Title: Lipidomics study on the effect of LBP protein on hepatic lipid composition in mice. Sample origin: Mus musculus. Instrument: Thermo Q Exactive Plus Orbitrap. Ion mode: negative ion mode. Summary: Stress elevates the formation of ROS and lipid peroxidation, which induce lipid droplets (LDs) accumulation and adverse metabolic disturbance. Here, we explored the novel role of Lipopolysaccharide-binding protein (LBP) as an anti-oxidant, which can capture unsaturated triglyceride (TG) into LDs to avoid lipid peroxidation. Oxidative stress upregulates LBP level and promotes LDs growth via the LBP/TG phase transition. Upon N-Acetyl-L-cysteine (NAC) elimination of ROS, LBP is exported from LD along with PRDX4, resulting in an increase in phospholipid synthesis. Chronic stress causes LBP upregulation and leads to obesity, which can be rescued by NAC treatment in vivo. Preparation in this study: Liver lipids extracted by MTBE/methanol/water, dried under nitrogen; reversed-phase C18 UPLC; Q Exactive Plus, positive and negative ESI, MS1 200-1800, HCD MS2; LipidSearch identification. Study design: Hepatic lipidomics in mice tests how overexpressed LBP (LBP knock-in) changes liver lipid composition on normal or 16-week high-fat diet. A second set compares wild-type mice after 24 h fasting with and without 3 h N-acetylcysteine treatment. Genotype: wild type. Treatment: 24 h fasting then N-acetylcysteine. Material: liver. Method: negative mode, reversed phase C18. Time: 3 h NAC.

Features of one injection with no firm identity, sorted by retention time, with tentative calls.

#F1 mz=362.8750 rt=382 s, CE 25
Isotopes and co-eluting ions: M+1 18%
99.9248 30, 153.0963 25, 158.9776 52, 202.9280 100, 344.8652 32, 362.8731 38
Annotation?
Likely inorganic or metal-containing ion.

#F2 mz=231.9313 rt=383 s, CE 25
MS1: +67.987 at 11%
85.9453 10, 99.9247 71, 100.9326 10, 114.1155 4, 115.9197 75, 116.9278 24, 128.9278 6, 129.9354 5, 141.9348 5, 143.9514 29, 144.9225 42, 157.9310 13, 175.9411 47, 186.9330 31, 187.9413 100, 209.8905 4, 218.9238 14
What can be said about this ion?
Likely inorganic or metal-containing ion.

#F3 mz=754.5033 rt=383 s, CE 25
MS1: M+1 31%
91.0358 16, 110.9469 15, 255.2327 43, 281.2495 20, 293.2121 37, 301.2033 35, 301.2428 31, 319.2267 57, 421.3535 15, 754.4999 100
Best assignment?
Likely the lipid PE 36:4;O (C41H74NO9P, [M-H]-).
Peak assignments: 255.2327 C16H31O2- | 293.2121 C18H29O3- | 319.2267 C20H31O3- | 421.3535 C23H49O6- | 754.4999 C41H73NO9P- (precursor)

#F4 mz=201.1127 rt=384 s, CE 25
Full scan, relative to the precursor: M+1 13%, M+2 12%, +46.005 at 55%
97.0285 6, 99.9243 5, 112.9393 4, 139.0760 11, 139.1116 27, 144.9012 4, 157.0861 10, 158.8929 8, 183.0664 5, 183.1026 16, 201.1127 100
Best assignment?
Best ion formula, uncertain: C10H17O4-.

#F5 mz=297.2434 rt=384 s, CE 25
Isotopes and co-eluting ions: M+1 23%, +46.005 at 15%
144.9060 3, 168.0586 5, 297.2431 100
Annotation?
Best ion formula, uncertain: C18H33O3-. This ion alone may not settle the call.

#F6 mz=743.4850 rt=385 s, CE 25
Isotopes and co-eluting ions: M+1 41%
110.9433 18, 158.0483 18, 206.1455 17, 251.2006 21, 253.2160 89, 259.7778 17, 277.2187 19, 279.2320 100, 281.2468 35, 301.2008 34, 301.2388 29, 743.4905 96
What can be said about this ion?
Ion C40H72O10P-, likely [M-H]- of C40H73O10P; structure open.

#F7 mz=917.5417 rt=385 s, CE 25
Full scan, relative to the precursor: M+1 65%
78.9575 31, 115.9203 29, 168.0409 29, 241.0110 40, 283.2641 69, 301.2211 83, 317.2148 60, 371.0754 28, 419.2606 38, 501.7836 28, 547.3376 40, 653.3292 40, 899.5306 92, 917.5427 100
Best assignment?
Best ion formula, uncertain: C47H82O15P-.

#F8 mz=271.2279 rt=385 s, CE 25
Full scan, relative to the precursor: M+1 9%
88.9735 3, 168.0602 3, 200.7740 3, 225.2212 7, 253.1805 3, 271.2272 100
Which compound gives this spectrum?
Composition C16H31O3-; not identified further.

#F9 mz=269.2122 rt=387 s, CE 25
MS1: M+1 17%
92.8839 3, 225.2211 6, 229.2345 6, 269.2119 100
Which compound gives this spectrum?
Best ion formula, uncertain: C16H29O3-.

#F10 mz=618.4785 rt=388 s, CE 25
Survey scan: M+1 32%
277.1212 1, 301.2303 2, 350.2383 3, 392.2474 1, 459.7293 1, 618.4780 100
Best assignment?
Best ion formula, uncertain: C34H68NO6S-. This scan alone may not settle the call.

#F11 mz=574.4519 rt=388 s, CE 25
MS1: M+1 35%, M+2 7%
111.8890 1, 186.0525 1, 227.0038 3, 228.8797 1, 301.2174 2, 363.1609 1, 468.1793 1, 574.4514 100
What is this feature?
Candidate ion formulas, none certain: C32H64NO5S- (score 0.11, explains 40%). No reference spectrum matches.

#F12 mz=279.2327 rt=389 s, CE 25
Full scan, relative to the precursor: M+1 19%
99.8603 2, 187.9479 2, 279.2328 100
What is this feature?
Best ion formula, uncertain: C18H31O2-. This scan alone may not settle the call.

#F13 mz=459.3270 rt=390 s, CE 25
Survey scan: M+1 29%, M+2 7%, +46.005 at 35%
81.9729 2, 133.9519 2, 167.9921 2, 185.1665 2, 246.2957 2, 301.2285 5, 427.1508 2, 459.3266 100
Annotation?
Best ion formula, uncertain: C32H43O2-. This ion alone may not settle the call.

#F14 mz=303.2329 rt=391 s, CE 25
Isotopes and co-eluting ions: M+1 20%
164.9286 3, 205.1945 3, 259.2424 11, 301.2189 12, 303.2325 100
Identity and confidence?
Composition C20H31O2-; not identified further.

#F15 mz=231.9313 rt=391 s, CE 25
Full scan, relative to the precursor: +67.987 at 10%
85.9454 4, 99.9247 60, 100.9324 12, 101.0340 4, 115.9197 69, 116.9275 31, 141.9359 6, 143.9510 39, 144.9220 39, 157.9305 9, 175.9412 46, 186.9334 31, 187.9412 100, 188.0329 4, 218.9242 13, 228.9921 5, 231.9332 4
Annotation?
Likely inorganic or metal-containing ion.

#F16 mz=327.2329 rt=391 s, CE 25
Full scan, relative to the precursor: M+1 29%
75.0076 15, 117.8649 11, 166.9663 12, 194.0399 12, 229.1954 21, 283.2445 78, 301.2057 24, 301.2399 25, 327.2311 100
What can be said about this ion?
Composition C22H31O2-; not identified further. This scan alone may not settle the call.
